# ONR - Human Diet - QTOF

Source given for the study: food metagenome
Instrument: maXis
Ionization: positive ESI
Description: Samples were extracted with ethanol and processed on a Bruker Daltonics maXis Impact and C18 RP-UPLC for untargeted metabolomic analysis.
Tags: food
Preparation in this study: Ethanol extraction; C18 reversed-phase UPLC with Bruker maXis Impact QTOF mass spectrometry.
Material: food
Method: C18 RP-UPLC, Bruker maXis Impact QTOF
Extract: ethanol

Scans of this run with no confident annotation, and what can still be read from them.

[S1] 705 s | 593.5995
* 235.1307=3
* 283.1689=3
* 309.3245=19
* 310.3104=100 [C20H40NO+]
* 311.3147=25
* 312.3151=3
* 327.3369=26 [C20H43N2O+]
* 328.3391=7
* 338.3429=3
* 590.3937=2
* 591.4129=5
* 593.5983=8 [C38H77N2O2+ (precursor)]
Annotation?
Likely CCCCCCCCCCCCCCCCCC(=O)NCCNC(=O)CCCCCCCCCCCCCCCCC or a close isomer (C38H76N2O2, [M+H]+). Class: Fatty Acyls.
Ranked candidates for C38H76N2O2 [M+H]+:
CCCCCCCCCCCCCCCCCC(=O)NCCNC(=O)CCCCCCCCCCCCCCCCC, p=75%
other, p=25%

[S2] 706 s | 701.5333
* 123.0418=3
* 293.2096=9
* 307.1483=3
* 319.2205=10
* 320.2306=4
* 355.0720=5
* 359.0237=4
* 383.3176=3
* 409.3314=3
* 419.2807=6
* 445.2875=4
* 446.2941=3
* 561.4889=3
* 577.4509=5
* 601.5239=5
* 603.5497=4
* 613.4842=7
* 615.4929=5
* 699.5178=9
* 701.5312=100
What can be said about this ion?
Composition C41H74NaO7+; not identified further. A better scan would help confirm this.

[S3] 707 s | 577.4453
* 99.0795=4 [C6H11O+]
* 127.1135=4
* 299.2227=9 [C17H31O4+]
* 327.2534=4 [C19H35O4+]
* 349.2322=8
* 383.3151=7 [C23H43O4+]
* 405.2964=5 [C23H42NaO4+]
* 411.3492=7
* 439.3776=14
* 440.3855=9
* 461.3595=7 [C27H50NaO4+]
* 462.3650=4
* 575.3088=6
* 575.3691=5
* 575.4131=23
* 577.4446=100 [C33H62NaO6+ (precursor)]
Best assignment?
Composition C33H62NaO6+; not identified further. Class: Glycerolipids.

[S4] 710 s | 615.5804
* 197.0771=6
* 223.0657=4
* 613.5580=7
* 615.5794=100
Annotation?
Composition C38H76N2NaO2+; not identified further. Another ion of the same compound would help confirm this.

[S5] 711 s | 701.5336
* 319.2265=25 [C20H31O3+]
* 321.2429=11 [C20H33O3+]
* 383.3170=9 [C23H43O4+]
* 445.2950=6
* 561.4965=6
* 577.4443=7 [C33H62NaO6+]
* 614.4936=5
* 615.5002=4 [C39H67O5+ loss of C2H7NaO2]
* 699.5162=13
* 701.5334=100 [C41H74NaO7+ (precursor)]
What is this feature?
Tentative composition C41H74NaO7+.

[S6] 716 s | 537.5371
* 281.2956=18 [C18H37N2+]
* 282.2799=100 [C18H36NO+]
* 283.2830=21
* 284.2845=2
* 299.3064=22 [C18H39N2O+]
* 300.3071=5
* 310.3121=1
* 537.5377=3 [C34H69N2O2+ (precursor)]
Best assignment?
[M+H]+ of C34H68N2O2; a weak lead is N-[2-(hexadecanoylamino)ethyl]hexadecanamide, CCCCCCCCCCCCCCCC(=O)NCCNC(=O)CCCCCCCCCCCCCCC or something close to it. Class: Fatty Acyls.
Ranked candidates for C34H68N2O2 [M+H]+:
N-[2-(hexadecanoylamino)ethyl]hexadecanamide, CCCCCCCCCCCCCCCC(=O)NCCNC(=O)CCCCCCCCCCCCCCC, p=68%
other, p=32%

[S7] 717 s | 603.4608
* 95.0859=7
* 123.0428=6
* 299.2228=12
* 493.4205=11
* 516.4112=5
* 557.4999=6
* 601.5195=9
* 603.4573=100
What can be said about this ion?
Composition C35H64NaO6+; not identified further. A better scan would help confirm this.

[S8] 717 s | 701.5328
* 291.1953=3 [C18H27O3+]
* 293.2127=4
* 319.2241=16 [C18H32NaO3+]
* 320.2266=3
* 383.3162=4 [C23H43O4+]
* 384.3223=3
* 445.2919=5 [C25H42NaO5+]
* 447.3129=3
* 586.4570=2 [C35H63NaO5+•]
* 603.5276=2
* 613.4728=4
* 614.4866=2 [C37H67NaO5+•]
* 615.5063=4
* 699.5396=2
* 699.5771=5
* 701.5339=100 [C41H74NaO7+ (precursor)]
What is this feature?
Tentative composition C41H74NaO7+.

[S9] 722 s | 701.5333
* 153.1277=1 [C10H17O+]
* 183.1377=1 [C11H19O2+]
* 239.2393=2
* 319.2255=20 [C18H32NaO3+]
* 320.2290=3
* 321.2332=1
* 383.3192=4
* 445.2945=6
* 446.2956=1
* 447.3036=2
* 563.4597=6
* 564.4711=3
* 613.4819=7
* 614.4848=3
* 615.4902=2
* 699.5866=1
* 701.5328=100 [C41H74NaO7+ (precursor)]
What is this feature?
Tentative composition C41H74NaO7+.

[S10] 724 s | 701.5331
* 319.2257=22 [C20H31O3+]
* 320.2318=3
* 321.2341=2
* 383.3154=4 [C23H43O4+]
* 384.3213=1
* 423.3110=2 [C25H43O5+]
* 445.2935=11 [C25H42NaO5+]
* 446.2965=2
* 563.4638=2 [C33H64NaO5+]
* 613.4784=11 [C37H66NaO5+ loss of C4H8O2]
* 614.4858=5
* 615.5057=1
* 641.5112=1 [C39H70NaO5+ loss of C2H4O2]
* 699.5284=1
* 701.5330=100
What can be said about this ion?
Tentative composition C41H74NaO7+.

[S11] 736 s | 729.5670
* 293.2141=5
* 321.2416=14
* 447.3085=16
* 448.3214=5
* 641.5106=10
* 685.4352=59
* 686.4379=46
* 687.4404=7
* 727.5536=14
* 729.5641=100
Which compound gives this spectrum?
Tentative composition C43H78NaO7+. A better scan would help confirm this.

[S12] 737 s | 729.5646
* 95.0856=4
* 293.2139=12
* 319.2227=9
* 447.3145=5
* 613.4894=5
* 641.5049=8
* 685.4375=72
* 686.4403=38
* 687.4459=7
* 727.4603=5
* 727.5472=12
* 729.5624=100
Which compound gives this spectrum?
Tentative composition C43H78NaO7+. A better scan would help confirm this.

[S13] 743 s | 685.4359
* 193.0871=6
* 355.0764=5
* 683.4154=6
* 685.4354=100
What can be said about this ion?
Reads as siloxane background ion. A better scan would help confirm this.

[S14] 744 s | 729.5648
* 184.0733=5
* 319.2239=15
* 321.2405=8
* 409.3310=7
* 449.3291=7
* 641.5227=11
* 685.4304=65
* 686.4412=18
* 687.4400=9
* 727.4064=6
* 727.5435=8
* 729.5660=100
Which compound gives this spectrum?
Tentative composition C43H78NaO7+. A better scan would help confirm this.

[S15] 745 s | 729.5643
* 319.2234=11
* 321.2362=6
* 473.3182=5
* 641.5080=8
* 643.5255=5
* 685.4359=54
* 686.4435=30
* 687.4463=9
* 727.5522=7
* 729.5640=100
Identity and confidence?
Tentative composition C43H78NaO7+. A better scan would help confirm this.

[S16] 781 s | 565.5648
* 193.0819=2
* 281.2982=17
* 282.2800=96 [C18H36NO+]
* 283.2825=25
* 284.2897=4
* 299.3045=26
* 300.3098=5
* 309.3295=19
* 310.3112=100 [C20H40NO+]
* 311.3148=28
* 312.3192=5
* 327.3374=21 [C20H43N2O+]
* 328.3407=7
* 562.3882=1
* 562.4071=2
* 563.3209=1
* 563.3795=4
* 565.5652=10 [C36H73N2O2+ (precursor)]
Which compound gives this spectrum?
Tentative composition C36H73N2O2+. This spectrum alone may not be enough to confirm it.
Ranked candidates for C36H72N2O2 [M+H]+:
N-[2-(hexadecanoylamino)ethyl]octadecanamide, CCCCCCCCCCCCCCCCCC(=O)NCCNC(=O)CCCCCCCCCCCCCCC, p=10%
CCCCCCCCCCCCCCCC(=O)NCCN(CC)C(=O)CCCCCCCCCCCCCCC (in silico), p=4%
other, p=86%

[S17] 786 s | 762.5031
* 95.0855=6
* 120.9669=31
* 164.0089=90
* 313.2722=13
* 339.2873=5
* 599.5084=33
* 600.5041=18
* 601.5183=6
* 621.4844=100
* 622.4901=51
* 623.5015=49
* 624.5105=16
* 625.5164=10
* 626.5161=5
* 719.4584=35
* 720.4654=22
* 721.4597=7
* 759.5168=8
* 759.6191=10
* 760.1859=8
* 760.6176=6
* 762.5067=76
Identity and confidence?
Tentative composition C41H74NNaO8P+. A better scan would help confirm this.

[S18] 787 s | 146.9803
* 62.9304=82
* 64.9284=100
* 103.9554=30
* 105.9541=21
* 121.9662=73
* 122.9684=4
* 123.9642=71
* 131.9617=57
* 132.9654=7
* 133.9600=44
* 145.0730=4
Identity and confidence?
Reads as inorganic or metal-containing ion.

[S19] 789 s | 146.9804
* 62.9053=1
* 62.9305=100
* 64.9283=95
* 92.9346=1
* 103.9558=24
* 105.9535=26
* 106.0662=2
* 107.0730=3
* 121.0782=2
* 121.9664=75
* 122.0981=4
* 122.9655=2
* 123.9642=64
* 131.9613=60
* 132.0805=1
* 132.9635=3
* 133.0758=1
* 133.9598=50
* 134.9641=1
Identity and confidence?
Reads as inorganic or metal-containing ion.

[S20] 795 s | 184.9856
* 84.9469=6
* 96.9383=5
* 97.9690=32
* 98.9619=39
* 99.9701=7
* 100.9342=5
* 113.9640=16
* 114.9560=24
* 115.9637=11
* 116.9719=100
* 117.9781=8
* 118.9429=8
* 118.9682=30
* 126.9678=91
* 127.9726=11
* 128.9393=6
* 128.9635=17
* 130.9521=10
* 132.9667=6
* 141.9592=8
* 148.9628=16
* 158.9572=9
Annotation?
Reads as inorganic or metal-containing ion.

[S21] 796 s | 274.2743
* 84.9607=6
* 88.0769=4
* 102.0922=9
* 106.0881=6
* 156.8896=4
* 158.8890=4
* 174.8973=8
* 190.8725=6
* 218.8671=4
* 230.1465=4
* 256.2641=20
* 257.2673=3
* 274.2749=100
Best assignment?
Composition C16H36NO2+; not identified further.

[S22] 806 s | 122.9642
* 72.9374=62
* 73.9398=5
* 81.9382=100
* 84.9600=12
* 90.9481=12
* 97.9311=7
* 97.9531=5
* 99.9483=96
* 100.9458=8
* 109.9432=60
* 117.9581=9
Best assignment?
Reads as inorganic or metal-containing ion.
